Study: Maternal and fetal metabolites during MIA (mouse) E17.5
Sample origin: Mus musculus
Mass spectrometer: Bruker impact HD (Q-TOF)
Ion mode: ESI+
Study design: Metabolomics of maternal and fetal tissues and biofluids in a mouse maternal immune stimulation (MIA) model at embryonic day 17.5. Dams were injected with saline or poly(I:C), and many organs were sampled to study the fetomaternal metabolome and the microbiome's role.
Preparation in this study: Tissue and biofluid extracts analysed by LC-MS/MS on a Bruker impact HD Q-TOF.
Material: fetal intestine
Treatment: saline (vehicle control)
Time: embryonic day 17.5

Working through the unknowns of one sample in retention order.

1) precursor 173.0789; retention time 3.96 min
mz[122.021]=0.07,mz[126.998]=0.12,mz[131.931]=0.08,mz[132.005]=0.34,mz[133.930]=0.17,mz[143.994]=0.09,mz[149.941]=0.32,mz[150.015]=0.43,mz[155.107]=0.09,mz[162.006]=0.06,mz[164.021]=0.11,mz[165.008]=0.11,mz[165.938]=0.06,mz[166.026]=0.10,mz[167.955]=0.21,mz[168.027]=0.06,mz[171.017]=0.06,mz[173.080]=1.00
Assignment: Tentative composition C6H14NaO4+. This spectrum alone may not be enough to confirm it. Some main peaks are unassigned, so the spectrum may be mixed.

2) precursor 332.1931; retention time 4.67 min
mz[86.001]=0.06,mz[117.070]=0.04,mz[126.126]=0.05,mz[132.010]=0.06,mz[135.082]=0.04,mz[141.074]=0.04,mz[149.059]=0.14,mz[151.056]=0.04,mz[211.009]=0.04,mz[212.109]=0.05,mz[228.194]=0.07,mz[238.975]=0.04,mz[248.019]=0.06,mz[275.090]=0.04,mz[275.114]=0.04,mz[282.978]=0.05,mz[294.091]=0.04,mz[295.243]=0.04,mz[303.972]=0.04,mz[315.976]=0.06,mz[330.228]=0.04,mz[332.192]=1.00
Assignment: Fragments with one fitting formula: 117.070 C9H9+. No formula scored well. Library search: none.

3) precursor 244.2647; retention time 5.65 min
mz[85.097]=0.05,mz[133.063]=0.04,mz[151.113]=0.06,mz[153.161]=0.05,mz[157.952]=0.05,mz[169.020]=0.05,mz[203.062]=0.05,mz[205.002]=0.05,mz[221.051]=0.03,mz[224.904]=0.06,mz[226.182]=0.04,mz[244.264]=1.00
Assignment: Tentative composition C15H34NO+. This scan alone may not settle the call.
